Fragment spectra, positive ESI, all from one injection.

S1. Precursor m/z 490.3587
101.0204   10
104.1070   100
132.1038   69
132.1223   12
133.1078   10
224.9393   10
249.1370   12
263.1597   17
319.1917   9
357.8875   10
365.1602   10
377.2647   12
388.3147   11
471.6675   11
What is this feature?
Best ion formula, uncertain: C29H48NO5+. A better scan would help confirm this. It comes off at 385 s.

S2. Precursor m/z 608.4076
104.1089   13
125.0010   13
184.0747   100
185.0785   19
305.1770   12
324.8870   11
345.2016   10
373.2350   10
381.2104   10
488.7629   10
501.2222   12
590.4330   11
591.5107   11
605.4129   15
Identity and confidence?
Probably LPC 26:5, C34H60NO7P, as [M+H-H2O]+. Confidence 0.75. It comes off at 413 s.
Peaks:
- 104.1089 C5H14NO+
- 125.0010 C2H6O4P+

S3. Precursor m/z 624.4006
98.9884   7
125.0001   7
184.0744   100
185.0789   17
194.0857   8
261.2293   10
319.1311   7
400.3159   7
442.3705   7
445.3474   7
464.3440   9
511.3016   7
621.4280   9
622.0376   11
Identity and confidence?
Tentatively the lipid LPC 26:6 (C34H58NO7P, [M+H]+). Confidence 0.52. It comes off at 421 s.
Peaks:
- 125.0001 C2H6O4P+
- 442.3705 C29H48NO2+
- 511.3016 C31H44O4P+

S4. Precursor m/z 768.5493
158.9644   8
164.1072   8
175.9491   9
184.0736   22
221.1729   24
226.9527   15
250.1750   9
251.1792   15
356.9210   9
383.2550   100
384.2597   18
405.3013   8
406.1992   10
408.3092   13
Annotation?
Best ion formula, uncertain: C43H79NO8P+. It comes off at 493 s.
Peaks:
- 164.1072 C10H14NO+
- 221.1729 C11H25O4+
- 405.3013 C25H41O4+
- 408.3092 C24H42NO4+

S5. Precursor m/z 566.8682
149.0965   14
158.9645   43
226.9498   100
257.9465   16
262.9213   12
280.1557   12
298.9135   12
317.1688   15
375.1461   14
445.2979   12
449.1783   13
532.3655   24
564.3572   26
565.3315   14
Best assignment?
Likely inorganic or metal-containing ion. A better scan would help confirm this. Confidence 0.75. It comes off at 533 s.

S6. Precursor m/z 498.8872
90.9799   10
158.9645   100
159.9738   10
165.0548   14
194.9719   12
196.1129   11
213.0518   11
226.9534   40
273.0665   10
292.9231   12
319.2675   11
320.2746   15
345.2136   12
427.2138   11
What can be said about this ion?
Likely inorganic or metal-containing ion. A better scan would help confirm this. Confidence 0.74. It comes off at 567 s.

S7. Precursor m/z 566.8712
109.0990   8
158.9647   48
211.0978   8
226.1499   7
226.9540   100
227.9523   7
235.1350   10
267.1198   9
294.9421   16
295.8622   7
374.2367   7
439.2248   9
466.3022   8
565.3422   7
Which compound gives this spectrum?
Likely inorganic or metal-containing ion. A better scan would help confirm this. Confidence 0.74. It comes off at 574 s.

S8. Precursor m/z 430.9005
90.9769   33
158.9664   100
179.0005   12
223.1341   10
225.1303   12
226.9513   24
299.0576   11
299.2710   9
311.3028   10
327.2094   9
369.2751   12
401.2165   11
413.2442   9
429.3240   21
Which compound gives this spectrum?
Likely inorganic or metal-containing ion. A better scan would help confirm this. Confidence 0.73. It comes off at 579 s.

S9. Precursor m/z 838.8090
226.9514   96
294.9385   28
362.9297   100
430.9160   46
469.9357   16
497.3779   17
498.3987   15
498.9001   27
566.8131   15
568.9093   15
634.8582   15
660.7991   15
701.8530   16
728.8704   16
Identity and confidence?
Probably not a sample metabolite as such: salt cluster ion, C9H11N2O25Na11K+. A better scan would help confirm this. Confidence 0.67. It comes off at 592 s.

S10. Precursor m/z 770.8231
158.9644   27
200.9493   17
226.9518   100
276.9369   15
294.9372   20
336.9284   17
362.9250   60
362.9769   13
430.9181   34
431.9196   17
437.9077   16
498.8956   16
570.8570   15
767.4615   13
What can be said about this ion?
Probably not a sample metabolite as such: salt cluster ion, C8H13O23S2Na10+. A better scan would help confirm this. Confidence 0.77. It comes off at 595 s.

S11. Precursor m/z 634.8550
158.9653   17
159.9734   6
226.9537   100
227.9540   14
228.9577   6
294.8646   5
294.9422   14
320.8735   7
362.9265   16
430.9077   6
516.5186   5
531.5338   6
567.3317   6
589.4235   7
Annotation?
Likely inorganic or metal-containing ion. A better scan would help confirm this. Confidence 0.75. It comes off at 596 s.

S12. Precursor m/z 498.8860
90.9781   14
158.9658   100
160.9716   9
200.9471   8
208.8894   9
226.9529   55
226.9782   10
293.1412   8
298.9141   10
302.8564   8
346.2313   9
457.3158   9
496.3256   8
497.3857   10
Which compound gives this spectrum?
Likely inorganic or metal-containing ion. A better scan would help confirm this. Confidence 0.77. It comes off at 597 s.

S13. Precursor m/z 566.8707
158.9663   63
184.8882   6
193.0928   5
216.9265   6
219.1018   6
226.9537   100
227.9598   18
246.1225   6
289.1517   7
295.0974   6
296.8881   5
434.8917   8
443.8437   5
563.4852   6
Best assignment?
Likely inorganic or metal-containing ion. A better scan would help confirm this. Confidence 0.64. It comes off at 610 s.

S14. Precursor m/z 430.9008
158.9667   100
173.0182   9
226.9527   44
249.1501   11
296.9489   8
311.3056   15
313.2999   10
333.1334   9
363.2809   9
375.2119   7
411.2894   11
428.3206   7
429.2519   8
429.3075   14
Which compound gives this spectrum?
Likely inorganic or metal-containing ion. A better scan would help confirm this. Confidence 0.61. It comes off at 611 s.

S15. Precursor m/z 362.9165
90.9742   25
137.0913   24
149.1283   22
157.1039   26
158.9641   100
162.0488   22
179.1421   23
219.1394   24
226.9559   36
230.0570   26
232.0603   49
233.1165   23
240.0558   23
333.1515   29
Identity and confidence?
Likely inorganic or metal-containing ion. A better scan would help confirm this. Confidence 0.77. It comes off at 621 s.

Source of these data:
Source: Acropora yongei
Instrument: maXis
Study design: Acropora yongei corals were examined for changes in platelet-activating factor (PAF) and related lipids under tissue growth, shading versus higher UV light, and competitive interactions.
Extract: 70% methanol
Material: coral tissue extract
Method: C18 UPLC, positive ESI, maXis Q-TOF
Project: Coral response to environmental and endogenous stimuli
Tags: coral, bleaching, growth, ontogeny
MassIVE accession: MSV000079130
